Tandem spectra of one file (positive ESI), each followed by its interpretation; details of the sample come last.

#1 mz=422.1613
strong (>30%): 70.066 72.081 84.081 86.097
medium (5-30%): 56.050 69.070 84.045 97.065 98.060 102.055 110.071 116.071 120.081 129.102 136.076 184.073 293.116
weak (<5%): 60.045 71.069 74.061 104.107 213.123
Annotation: Small ions: 120.081 C8H10N+, 116.071 C5H10NO2+, 110.071 C5H8N3+, 102.055 C4H8NO2+, 98.060 C5H8NO+, 97.065 C6H9O+, 86.097 C5H12N+, 84.081 C5H10N+, 84.045 C4H6NO+, 72.081 C4H10N+, 70.066 C4H8N+, 69.070 C5H9+, 56.050 C3H6N+. Commonly read as 110.071 (histidine immonium), 84.081 (lysine or pipecolate immonium), 84.045 (glutamate or glutamine fragment), though other structures fit. Formula: undetermined. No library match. tR 2.3 min.

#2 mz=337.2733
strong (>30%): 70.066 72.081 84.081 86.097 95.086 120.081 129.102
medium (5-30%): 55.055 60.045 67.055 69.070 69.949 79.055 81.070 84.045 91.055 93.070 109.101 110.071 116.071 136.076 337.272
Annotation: Small ions: 129.102 C6H13N2O+, 120.081 C8H10N+, 116.071 C5H10NO2+, 110.071 C5H8N3+, 109.101 C8H13+, 95.086 C7H11+, 93.070 C7H9+, 91.055 C7H7+, 86.097 C5H12N+, 84.081 C5H10N+, 84.045 C4H6NO+, 81.070 C6H9+, 79.055 C6H7+, 72.081 C4H10N+, 70.066 C4H8N+, 69.070 C5H9+, 67.055 C5H7+, 60.045 C2H6NO+, 55.055 C4H7+. Commonly read as 120.081 (phenylalanine immonium), 110.071 (histidine immonium), 86.097 (leucine or isoleucine immonium), though other structures fit. Formula: undetermined. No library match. tR 1.8 min.

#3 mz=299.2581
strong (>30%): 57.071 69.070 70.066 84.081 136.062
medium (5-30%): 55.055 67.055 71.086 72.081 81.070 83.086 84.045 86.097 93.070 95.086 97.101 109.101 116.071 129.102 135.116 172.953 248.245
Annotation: Small ions: 109.101 C8H13+, 97.101 C7H13+, 95.086 C7H11+, 93.070 C7H9+, 86.097 C5H12N+, 84.081 C5H10N+, 84.045 C4H6NO+, 83.086 C6H11+, 81.070 C6H9+, 72.081 C4H10N+, 71.086 C5H11+, 70.066 C4H8N+, 69.070 C5H9+, 67.055 C5H7+, 57.071 C4H9+, 55.055 C4H7+. Commonly read as 86.097 (leucine or isoleucine immonium), 84.081 (lysine or pipecolate immonium), 70.066 (proline immonium), though other structures fit. Formula: undetermined. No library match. tR 1.9 min.

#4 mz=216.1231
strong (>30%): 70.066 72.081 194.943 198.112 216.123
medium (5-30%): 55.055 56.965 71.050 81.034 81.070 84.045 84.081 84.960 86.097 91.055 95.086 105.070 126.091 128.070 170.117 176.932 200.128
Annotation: Ion formula probably C10H18NO4+. Confidence 0.76. tR 1.8 min.
Annotated peaks: 55.055: C4H7+; 70.066: C4H8N+; 71.050: C4H7O+; 72.081: C4H10N+; 81.034: C5H5O+; 81.070: C6H9+; 84.045: C4H6NO+; 84.081: C5H10N+; 86.097: C5H12N+; 91.055: C7H7+; 95.086: C7H11+; 105.070: C8H9+; 126.091: C7H12NO+ (loss of C3H6O3); 128.070: C6H10NO2+ (loss of C4H8O2); 170.117: C9H16NO2+ (loss of CH2O2); 198.112: C10H16NO3+ (loss of H2O); 216.123: precursor

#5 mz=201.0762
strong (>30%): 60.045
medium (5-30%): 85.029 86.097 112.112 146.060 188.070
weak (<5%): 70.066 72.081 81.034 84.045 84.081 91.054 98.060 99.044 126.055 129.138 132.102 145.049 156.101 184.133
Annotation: Small ions: 85.029 C4H5O2+, 60.045 C2H6NO+. Formula candidates: C10H9N4O+ (score 0.09, explains 48%). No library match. tR 1.9 min.

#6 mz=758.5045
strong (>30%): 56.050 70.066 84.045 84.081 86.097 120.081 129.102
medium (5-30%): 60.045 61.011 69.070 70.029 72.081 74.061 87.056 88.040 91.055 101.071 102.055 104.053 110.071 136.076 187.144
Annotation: Small ions: 120.081 C8H10N+, 110.071 C5H8N3+, 102.055 C4H8NO2+, 101.071 C4H9N2O+, 91.055 C7H7+, 88.040 C3H6NO2+, 87.056 C3H7N2O+, 86.097 C5H12N+, 84.081 C5H10N+, 84.045 C4H6NO+, 74.061 C3H8NO+, 72.081 C4H10N+, 70.066 C4H8N+, 70.029 C3H4NO+, 69.070 C5H9+, 60.045 C2H6NO+, 56.050 C3H6N+. Commonly read as 120.081 (phenylalanine immonium), 110.071 (histidine immonium), 86.097 (leucine or isoleucine immonium), though other structures fit. Formula: undetermined. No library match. tR 2.4 min.

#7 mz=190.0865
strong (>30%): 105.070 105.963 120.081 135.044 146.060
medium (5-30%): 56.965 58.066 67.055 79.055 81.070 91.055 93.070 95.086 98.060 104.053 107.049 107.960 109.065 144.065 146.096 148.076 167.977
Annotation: Ion formula probably C11H12NO2+. This scan alone may not settle the call. Confidence 0.72. tR 1.8 min.
Annotated peaks: 58.066: C3H8N+; 67.055: C5H7+; 79.055: C6H7+; 81.070: C6H9+; 91.055: C7H7+ (loss of C4H5NO2); 93.070: C7H9+ (loss of C4H3NO2); 98.060: C5H8NO+ (loss of C6H4O); 105.070: C8H9+ (loss of C3H3NO2); 107.049: C7H7O+ (loss of C4H5NO); 109.065: C7H9O+ (loss of C4H3NO); 120.081: C8H10N+ (loss of C3H2O2); 135.044: C8H7O2+ (loss of C3H5N); 146.060: C9H8NO+ (loss of C2H4O); 146.096: C10H12N+ (loss of CO2); 148.076: C9H10NO+ (loss of C2H2O)

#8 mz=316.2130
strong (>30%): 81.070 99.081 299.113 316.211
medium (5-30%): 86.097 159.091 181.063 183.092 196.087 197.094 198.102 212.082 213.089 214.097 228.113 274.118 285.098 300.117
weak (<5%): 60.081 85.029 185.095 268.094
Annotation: Ion formula probably C16H30NO5+. This scan alone may not settle the call. Much of the strong signal is not assigned to this ion. tR 2.3 min.

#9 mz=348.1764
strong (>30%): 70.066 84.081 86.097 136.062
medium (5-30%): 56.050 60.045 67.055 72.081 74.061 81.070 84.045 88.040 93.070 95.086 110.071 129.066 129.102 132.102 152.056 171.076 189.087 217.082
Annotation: Ion C14H26N3O7+, likely [M+H]+ of C14H25N3O7; structure open. Confidence 0.86. tR 1.7 min.
Annotated peaks: 56.050: C3H6N+; 60.045: C2H6NO+; 67.055: C5H7+; 70.066: C4H8N+; 72.081: C4H10N+; 74.061: C3H8NO+; 81.070: C6H9+; 84.045: C4H6NO+; 84.081: C5H10N+; 86.097: C5H12N+; 88.040: C3H6NO2+; 93.070: C7H9+; 95.086: C7H11+; 110.071: C5H8N3+; 129.066: C5H9N2O2+; 129.102: C6H13N2O+; 132.102: C6H14NO2+; 136.062: C4H10NO4+; 152.056: C4H10NO5+; 189.087: C7H13N2O4+; 217.082: C8H13N2O5+
Ranked candidates for C14H25N3O7 [M+H]+: Thr-Asp-Leu, CC(C)CC(NC(=O)C(CC(=O)O)NC(=O)C(N)C(C)O)C(=O)O (0.08); Thr-Asp-Ile, CCC(C)C(NC(=O)C(CC(=O)O)NC(=O)C(N)C(C)O)C(=O)O (0.05); Ser-Glu-Leu, CC(C)CC(NC(=O)C(CCC(=O)O)NC(=O)C(N)CO)C(=O)O (0.05); not listed (0.82)

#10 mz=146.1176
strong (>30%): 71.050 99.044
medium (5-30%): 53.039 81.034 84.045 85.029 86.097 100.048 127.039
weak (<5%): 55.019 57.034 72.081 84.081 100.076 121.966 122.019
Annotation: Ion formula C7H16NO2+; adduct and structure open. Much of the strong signal is not assigned to this ion. tR 1.6 min.

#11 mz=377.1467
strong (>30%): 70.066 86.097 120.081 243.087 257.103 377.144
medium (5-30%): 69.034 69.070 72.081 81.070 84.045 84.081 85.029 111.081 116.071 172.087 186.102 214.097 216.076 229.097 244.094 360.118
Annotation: [M+H]+ of C17H20N4O6; best candidate, uncertain: Riboflavin, Cc1cc2nc3c(=O)[nH]c(=O)nc-3n(CC(O)C(O)C(O)CO)c2cc1C. This scan alone may not settle the call. Confidence 0.64. tR 2.4 min.
Annotated peaks: 69.034: C4H5O+; 69.070: C5H9+; 70.066: C4H8N+; 72.081: C4H10N+; 81.070: C6H9+; 84.045: C4H6NO+; 84.081: C5H10N+; 85.029: C4H5O2+; 86.097: C5H12N+; 111.081: C7H11O+; 116.071: C5H10NO2+; 120.081: C8H10N+; 172.087: C10H10N3+; 186.102: C11H12N3+; 214.097: C12H12N3O+; 229.097: C13H13N2O2+; 360.118: C17H18N3O6+ (loss of NH3); 377.144: precursor
Ranked candidates for C17H20N4O6 [M+H]+: Riboflavin, Cc1cc2nc3c(=O)[nH]c(=O)nc-3n(CC(O)C(O)C(O)CO)c2cc1C (0.64); Cc1cc(CC(O)C(O)C(O)CO)c2nc3[nH]c(=O)[nH]c(=O)c3nc2c1C (0.05); Cc1cc2nc(-c3nnco3)c(=O)n(CC(O)C(O)C(O)CO)c2cc1C (0.03); not listed (0.28)

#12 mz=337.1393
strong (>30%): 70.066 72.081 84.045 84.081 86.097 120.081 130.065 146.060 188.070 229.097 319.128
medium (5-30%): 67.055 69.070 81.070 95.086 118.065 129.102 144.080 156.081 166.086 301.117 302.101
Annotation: Formula candidates: C16H21N2O6+ (score 0.71, explains 96%). Top candidate: [M+H]+ of C16H20N2O6. Assuming C16H21N2O6+: assigned ions: 319.128 C16H19N2O5+, 229.097 C13H13N2O2+, 188.070 C11H10NO2+, 166.086 C9H12NO2+, 156.081 C11H10N+, 146.060 C9H8NO+, 144.080 C10H10N+, 130.065 C9H8N+, 129.102 C6H13N2O+, 120.081 C8H10N+, 118.065 C8H8N+, 95.086 C7H11+, 86.097 C5H12N+, 84.081 C5H10N+, 84.045 C4H6NO+, 81.070 C6H9+, 72.081 C4H10N+, 70.066 C4H8N+, 69.070 C5H9+, 67.055 C5H7+. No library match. tR 1.5 min.

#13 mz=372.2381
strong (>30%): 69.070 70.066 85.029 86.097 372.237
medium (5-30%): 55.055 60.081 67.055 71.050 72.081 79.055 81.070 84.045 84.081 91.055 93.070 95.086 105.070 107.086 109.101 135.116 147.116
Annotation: Tentatively the lipid CAR 12:2;O2 (C19H33NO6, [M+H]+). This scan alone may not settle the call. Confidence 0.53. tR 2.4 min.
Annotated peaks: 55.055: C4H7+; 60.081: C3H10N+; 67.055: C5H7+; 69.070: C5H9+; 70.066: C4H8N+; 71.050: C4H7O+; 72.081: C4H10N+; 79.055: C6H7+; 81.070: C6H9+; 84.045: C4H6NO+; 84.081: C5H10N+; 85.029: C4H5O2+; 86.097: C5H12N+; 91.055: C7H7+; 93.070: C7H9+; 95.086: C7H11+; 105.070: C8H9+; 107.086: C8H11+; 109.101: C8H13+; 135.116: C10H15+; 147.116: C11H15+; 372.237: precursor

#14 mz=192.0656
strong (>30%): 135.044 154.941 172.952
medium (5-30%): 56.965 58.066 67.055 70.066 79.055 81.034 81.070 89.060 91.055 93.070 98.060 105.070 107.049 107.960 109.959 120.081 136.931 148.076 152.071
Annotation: Losses from the precursor: CO2 to 148.076. Small ions: 120.081 C8H10N+, 107.049 C7H7O+, 105.070 C8H9+, 98.060 C5H8NO+, 93.070 C7H9+, 91.055 C7H7+, 81.070 C6H9+, 81.034 C5H5O+, 79.055 C6H7+, 70.066 C4H8N+, 67.055 C5H7+, 58.066 C3H8N+. Commonly read as 120.081 (phenylalanine immonium), 91.055 (benzyl or tropylium), 70.066 (proline immonium), though other structures fit. Formula: undetermined. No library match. tR 1.6 min.

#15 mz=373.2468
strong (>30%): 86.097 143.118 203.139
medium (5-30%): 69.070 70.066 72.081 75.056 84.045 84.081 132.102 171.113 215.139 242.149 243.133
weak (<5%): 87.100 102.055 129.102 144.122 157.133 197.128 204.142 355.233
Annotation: Formula candidates: C22H33N2O3+ (score 0.53, explains 82%). Top candidate: [M+H]+ of C22H32N2O3. Assuming C22H33N2O3+: assigned ions: 215.139 C10H19N2O3+, 203.139 C9H19N2O3+, 197.128 C10H17N2O2+, 171.113 C8H15N2O2+, 143.118 C7H15N2O+, 132.102 C6H14NO2+, 102.055 C4H8NO2+, 86.097 C5H12N+, 84.081 C5H10N+, 84.045 C4H6NO+, 75.056 C2H7N2O+, 72.081 C4H10N+, 70.066 C4H8N+, 69.070 C5H9+. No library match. tR 2.3 min.

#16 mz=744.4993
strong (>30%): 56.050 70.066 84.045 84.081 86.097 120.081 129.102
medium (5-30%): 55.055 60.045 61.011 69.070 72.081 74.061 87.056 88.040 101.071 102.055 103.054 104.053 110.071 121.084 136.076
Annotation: Small ions: 120.081 C8H10N+, 110.071 C5H8N3+, 103.054 C8H7+, 102.055 C4H8NO2+, 101.071 C4H9N2O+, 88.040 C3H6NO2+, 87.056 C3H7N2O+, 86.097 C5H12N+, 84.081 C5H10N+, 84.045 C4H6NO+, 74.061 C3H8NO+, 72.081 C4H10N+, 70.066 C4H8N+, 69.070 C5H9+, 60.045 C2H6NO+, 56.050 C3H6N+, 55.055 C4H7+. Commonly read as 120.081 (phenylalanine immonium), 110.071 (histidine immonium), 86.097 (leucine or isoleucine immonium), though other structures fit. Formula candidates: C38H70N3O11+ (score 0.10, explains 94%). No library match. tR 2.4 min.

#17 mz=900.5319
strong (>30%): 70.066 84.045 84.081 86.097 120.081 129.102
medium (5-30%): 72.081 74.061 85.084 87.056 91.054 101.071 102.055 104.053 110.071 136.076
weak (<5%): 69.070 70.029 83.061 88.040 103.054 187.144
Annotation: Tentatively the lipid LPC 11:0;O (C19H40NO8P, [2M+NH4]+). Another ion of the same compound would help confirm this. Confidence 0.52. tR 2.4 min.
Annotated peaks: 69.070: C5H9+; 70.029: C3H4NO+; 70.066: C4H8N+; 72.081: C4H10N+; 74.061: C3H8NO+; 83.061: C4H7N2+; 84.045: C4H6NO+; 84.081: C5H10N+; 86.097: C5H12N+; 87.056: C3H7N2O+; 88.040: C3H6NO2+; 91.054: C7H7+; 101.071: C4H9N2O+; 102.055: C4H8NO2+; 103.054: C8H7+; 110.071: C5H8N3+; 120.081: C8H10N+; 129.102: C6H13N2O+; 136.076: C8H10NO+; 187.144: C9H19N2O2+

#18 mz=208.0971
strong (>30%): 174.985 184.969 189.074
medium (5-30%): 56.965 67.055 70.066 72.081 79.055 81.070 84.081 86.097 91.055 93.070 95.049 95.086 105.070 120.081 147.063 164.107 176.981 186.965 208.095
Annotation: Ion formula probably C11H14NO3+. Confidence 0.52. tR 1.6 min.
Annotated peaks: 67.055: C5H7+; 70.066: C4H8N+; 72.081: C4H10N+; 79.055: C6H7+; 81.070: C6H9+; 84.081: C5H10N+; 91.055: C7H7+; 93.070: C7H9+; 95.049: C6H7O+; 95.086: C7H11+; 105.070: C8H9+; 120.081: C8H10N+ (loss of C3H4O3); 164.107: C10H14NO+ (loss of CO2); 208.095: precursor

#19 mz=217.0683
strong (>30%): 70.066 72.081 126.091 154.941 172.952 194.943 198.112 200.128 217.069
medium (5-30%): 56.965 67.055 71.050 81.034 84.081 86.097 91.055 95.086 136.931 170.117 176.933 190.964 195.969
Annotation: Small ions: 91.055 C7H7+, 81.034 C5H5O+, 71.050 C4H7O+, 70.066 C4H8N+, 67.055 C5H7+. Commonly read as 70.066 (proline immonium), though other structures fit. Formula: undetermined. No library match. tR 1.8 min.

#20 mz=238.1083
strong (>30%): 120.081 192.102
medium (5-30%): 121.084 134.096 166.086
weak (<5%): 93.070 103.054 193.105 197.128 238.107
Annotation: [M+H]+ of C12H15NO4; best candidate, uncertain: N-lactoyl-phenylalanine, CC(O)C(=O)NC(Cc1ccccc1)C(=O)O. Likely class: Carboxylic acids and derivatives. Confidence 0.59. tR 2.4 min.
Annotated peaks: 120.081: C8H10N+; 134.096: C9H12N+; 166.086: C9H12NO2+ (loss of C3H4O2); 192.102: C11H14NO2+ (loss of CH2O2); 238.107: precursor
Ranked candidates for C12H15NO4 [M+H]+: N-lactoyl-phenylalanine, CC(O)C(=O)NC(Cc1ccccc1)C(=O)O (0.59); 3-hydroxypropionyl phenylalanine, O=C(CCO)NC(Cc1ccccc1)C(=O)O (0.07); not listed (0.34)

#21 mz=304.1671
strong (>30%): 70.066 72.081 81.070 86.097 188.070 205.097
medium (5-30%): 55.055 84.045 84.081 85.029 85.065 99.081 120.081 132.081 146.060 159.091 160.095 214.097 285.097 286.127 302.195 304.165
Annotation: Tentatively Val-trp, CC(C)C(N)C(=O)NC(Cc1c[nH]c2ccccc12)C(=O)O or a related isomer (C16H21N3O3, [M+H]+). Confidence 0.54. tR 2.3 min.
Annotated peaks: 55.055: C4H7+; 70.066: C4H8N+; 72.081: C4H10N+; 81.070: C6H9+; 84.045: C4H6NO+; 84.081: C5H10N+; 85.029: C4H5O2+; 85.065: C5H9O+; 86.097: C5H12N+; 99.081: C6H11O+; 120.081: C8H10N+; 132.081: C9H10N+; 146.060: C9H8NO+; 159.091: C10H11N2+; 188.070: C11H10NO2+; 205.097: C11H13N2O2+ (loss of C5H9NO); 214.097: C12H12N3O+ (loss of C4H10O2); 304.165: precursor

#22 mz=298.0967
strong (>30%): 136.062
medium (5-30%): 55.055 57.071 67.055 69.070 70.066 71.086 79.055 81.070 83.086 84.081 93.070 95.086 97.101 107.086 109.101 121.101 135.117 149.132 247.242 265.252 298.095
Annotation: [M+H]+ of C11H15N5O3S, probably 5'-methylthioadenosine, CSCC1OC(n2cnc3c(N)ncnc32)C(O)C1O. Likely class: 5'-deoxyribonucleosides. Confidence 0.81. tR 1.8 min.
Annotated peaks: 55.055: C4H7+; 57.071: C4H9+; 67.055: C5H7+; 69.070: C5H9+; 70.066: C4H8N+; 71.086: C5H11+; 79.055: C6H7+; 81.070: C6H9+; 83.086: C6H11+; 84.081: C5H10N+; 93.070: C7H9+; 95.086: C7H11+; 97.101: C7H13+; 107.086: C8H11+; 109.101: C8H13+; 136.062: C5H6N5+ protonated adenine; 298.095: precursor
Ranked candidates for C11H15N5O3S [M+H]+: 5'-methylthioadenosine, CSCC1OC(n2cnc3c(N)ncnc32)C(O)C1O (0.81); not listed (0.19)

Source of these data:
Source: Mus musculus
Mass spectrometer: Q Exactive Plus
Time: 17 days after infection
Method: C8 column, positive mode, Q Exactive Plus
Strain: C3H/HeJ
Treatment: infected, vehicle (water)
Health: acute Chagas disease
Material: liver
Data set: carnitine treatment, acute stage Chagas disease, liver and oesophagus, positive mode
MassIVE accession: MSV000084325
